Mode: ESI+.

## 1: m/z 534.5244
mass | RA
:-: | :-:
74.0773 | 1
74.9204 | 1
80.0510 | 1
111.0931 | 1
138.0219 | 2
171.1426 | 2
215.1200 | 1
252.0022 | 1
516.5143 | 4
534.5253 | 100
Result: Tentative composition C35H68NO2+. Retention time: 15.8 min.

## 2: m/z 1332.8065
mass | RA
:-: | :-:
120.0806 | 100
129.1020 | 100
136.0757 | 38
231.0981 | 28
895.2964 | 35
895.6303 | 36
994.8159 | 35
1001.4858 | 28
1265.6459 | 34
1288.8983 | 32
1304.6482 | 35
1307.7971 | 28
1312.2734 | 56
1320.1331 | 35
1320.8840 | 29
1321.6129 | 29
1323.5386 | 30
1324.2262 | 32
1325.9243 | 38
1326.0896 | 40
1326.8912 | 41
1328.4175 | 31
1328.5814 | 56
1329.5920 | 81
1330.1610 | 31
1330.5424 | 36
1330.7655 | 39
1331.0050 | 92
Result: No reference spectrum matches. No confident formula. Fragments with one fitting formula: 136.0757 C8H10NO+, 129.1020 C6H13N2O+, 120.0806 C8H10N+. Commonly read as 136.0757 (tyrosine immonium), 120.0806 (phenylalanine immonium), though other structures fit. Retention time: 17.6 min.

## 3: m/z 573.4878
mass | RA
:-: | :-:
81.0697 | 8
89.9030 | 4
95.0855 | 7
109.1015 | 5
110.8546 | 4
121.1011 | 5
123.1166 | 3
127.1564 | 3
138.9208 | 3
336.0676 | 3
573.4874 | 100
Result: Tentative composition C37H65O4+. Retention time: 16.6 min.
Peak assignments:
- 81.0697 = C6H9+
- 95.0855 = C7H11+
- 109.1015 = C8H13+
- 121.1011 = C9H13+
- 123.1166 = C9H15+
- 573.4874 = C37H65O4+ (precursor)

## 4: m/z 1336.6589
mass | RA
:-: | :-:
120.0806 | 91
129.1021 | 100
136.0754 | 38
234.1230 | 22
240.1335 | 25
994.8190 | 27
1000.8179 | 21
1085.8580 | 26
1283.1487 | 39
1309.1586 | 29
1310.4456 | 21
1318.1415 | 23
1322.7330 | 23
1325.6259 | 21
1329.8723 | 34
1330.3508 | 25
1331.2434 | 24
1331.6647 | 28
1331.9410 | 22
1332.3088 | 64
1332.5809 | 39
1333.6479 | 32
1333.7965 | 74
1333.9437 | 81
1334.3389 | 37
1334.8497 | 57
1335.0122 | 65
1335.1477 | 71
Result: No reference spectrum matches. No confident formula. Fragments with one fitting formula: 136.0754 C8H10NO+, 129.1021 C6H13N2O+, 120.0806 C8H10N+. Commonly read as 136.0754 (tyrosine immonium), 120.0806 (phenylalanine immonium), though other structures fit. Retention time: 17.6 min.

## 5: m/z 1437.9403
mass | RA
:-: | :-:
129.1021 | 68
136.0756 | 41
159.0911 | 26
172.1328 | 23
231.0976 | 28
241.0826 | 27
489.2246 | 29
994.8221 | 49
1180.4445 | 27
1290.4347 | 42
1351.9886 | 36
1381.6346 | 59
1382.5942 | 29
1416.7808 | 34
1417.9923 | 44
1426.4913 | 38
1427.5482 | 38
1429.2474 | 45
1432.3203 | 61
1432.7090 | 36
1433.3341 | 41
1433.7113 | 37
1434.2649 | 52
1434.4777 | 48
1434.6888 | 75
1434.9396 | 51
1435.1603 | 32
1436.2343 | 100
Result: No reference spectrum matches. No confident formula. Fragments with one fitting formula: 172.1328 C9H18NO2+, 159.0911 C10H11N2+, 136.0756 C8H10NO+, 129.1021 C6H13N2O+. Commonly read as 159.0911 (tryptophan immonium), 136.0756 (tyrosine immonium), though other structures fit. Retention time: 17.6 min.

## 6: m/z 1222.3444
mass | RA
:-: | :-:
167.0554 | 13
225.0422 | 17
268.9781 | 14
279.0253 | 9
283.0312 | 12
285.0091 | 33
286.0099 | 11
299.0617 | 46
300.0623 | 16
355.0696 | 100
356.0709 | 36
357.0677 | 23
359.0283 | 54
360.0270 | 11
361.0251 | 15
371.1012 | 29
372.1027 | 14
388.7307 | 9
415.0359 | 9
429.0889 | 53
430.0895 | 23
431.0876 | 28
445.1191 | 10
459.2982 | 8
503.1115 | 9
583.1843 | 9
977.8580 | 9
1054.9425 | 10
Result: Likely siloxane background ion. Retention time: 15.3 min.

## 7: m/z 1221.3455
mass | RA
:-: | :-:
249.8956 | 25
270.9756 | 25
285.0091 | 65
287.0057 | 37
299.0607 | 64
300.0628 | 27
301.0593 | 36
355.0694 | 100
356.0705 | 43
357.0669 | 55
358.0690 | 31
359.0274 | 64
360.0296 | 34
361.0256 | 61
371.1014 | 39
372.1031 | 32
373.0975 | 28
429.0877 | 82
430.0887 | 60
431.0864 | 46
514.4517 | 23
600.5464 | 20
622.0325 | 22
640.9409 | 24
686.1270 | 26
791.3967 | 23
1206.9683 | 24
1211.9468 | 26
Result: Likely siloxane background ion. Retention time: 14.7 min.

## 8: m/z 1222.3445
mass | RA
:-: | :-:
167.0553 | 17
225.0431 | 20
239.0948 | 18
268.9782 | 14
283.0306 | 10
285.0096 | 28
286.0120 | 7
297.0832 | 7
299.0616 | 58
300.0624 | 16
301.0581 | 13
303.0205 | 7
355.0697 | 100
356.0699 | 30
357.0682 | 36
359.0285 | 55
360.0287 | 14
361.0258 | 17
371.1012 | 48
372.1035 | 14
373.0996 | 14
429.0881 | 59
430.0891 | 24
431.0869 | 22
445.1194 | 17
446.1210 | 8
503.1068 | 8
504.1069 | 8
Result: Likely siloxane background ion. Retention time: 14.7 min.

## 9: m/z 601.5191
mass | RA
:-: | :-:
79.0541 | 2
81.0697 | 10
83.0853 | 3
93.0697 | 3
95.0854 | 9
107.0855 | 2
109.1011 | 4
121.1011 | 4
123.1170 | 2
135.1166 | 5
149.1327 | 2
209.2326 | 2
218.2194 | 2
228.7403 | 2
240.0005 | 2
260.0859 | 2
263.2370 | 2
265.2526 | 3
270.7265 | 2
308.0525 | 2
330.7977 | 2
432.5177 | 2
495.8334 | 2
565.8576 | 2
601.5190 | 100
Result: C39H69O4+; most likely C39H70O5 as [M+H-H2O]+. No structure assigned. Likely class: Glycerolipids. Retention time: 15.2 min.
Peak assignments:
- 79.0541 = C6H7+
- 81.0697 = C6H9+
- 83.0853 = C6H11+
- 93.0697 = C7H9+
- 95.0854 = C7H11+
- 107.0855 = C8H11+
- 109.1011 = C8H13+
- 121.1011 = C9H13+
- 123.1170 = C9H15+
- 135.1166 = C10H15+
- 149.1327 = C11H17+
- 263.2370 = C18H31O+
- 265.2526 = C18H33O+
- 601.5190 = C39H69O4+ (precursor)

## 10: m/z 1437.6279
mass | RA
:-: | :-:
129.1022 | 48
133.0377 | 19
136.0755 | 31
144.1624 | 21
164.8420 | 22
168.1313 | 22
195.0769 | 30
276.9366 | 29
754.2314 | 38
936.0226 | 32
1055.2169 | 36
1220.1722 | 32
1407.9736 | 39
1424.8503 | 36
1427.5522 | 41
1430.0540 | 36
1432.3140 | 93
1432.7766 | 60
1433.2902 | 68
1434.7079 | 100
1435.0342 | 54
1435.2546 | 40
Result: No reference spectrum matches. No confident formula. Fragments with one fitting formula: 136.0755 C8H10NO+, 129.1022 C6H13N2O+. Commonly read as 136.0755 (tyrosine immonium), though other structures fit. Retention time: 17.6 min.

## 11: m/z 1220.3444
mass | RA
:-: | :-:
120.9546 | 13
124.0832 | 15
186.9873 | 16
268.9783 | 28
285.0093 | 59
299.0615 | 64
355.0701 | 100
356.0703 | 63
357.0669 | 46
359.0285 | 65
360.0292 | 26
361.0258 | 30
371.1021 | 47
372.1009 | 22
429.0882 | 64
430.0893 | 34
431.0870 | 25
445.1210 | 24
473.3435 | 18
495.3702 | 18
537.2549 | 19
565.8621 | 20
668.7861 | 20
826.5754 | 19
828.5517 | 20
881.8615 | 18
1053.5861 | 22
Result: Likely siloxane background ion. A better scan would help confirm this. Retention time: 15.6 min.

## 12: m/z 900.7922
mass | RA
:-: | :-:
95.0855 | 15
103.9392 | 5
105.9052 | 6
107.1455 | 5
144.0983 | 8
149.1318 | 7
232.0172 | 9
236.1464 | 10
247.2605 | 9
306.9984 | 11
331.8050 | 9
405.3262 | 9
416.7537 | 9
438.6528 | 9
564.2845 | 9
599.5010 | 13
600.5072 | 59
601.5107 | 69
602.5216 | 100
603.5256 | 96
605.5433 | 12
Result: Ion formula C57H104NO6+; adduct and structure open. What was isolated is the M+2 isotope of that ion. Retention time: 17.0 min.

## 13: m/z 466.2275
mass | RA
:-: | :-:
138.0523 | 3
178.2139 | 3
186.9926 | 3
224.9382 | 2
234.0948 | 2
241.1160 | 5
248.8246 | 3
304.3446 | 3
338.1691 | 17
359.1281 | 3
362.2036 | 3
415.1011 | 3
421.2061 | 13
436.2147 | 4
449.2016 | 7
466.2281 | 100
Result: Tentative composition C19H33N5NaO7+. Retention time: 17.5 min.
Peak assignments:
- 138.0523 = C5H9NNaO2+
- 234.0948 = C7H17NNaO6+
- 241.1160 = C9H18N2NaO4+
- 338.1691 = C14H25N3NaO5+ loss of C5H8N2O2
- 421.2061 = C18H30N4NaO6+ loss of CH3NO
- 466.2281 = C19H33N5NaO7+ (precursor)

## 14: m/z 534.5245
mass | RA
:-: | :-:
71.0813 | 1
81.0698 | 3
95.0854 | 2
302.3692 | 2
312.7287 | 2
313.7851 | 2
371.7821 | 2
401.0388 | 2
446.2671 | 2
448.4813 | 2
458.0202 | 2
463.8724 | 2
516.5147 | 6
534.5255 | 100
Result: Tentative composition C35H68NO2+. Retention time: 16.6 min.

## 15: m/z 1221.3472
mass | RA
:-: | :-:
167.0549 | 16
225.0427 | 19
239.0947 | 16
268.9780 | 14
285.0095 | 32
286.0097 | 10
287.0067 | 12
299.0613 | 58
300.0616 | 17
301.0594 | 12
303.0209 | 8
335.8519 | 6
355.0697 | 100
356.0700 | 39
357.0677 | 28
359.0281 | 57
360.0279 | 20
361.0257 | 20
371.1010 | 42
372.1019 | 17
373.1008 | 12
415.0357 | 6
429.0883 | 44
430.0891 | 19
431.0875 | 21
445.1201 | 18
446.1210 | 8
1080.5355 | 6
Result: Likely siloxane background ion. Retention time: 15.2 min.

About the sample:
Sample origin: Bifidobacterium longum
Acquired on: Orbitrap Fusion Lumos
Preparation in this study: Culture extracted with methanol-water (4:1); reverse-phase C18 LC-MS, positive electrospray, Orbitrap Fusion Lumos.
Sample metadata: method: C18 reverse phase, positive ESI, Orbitrap Fusion Lumos; treatment: cholic acid and deoxycholic acid without GR-7; extract: methanol-water (4:1); material: culture; time: 8 hours
Project: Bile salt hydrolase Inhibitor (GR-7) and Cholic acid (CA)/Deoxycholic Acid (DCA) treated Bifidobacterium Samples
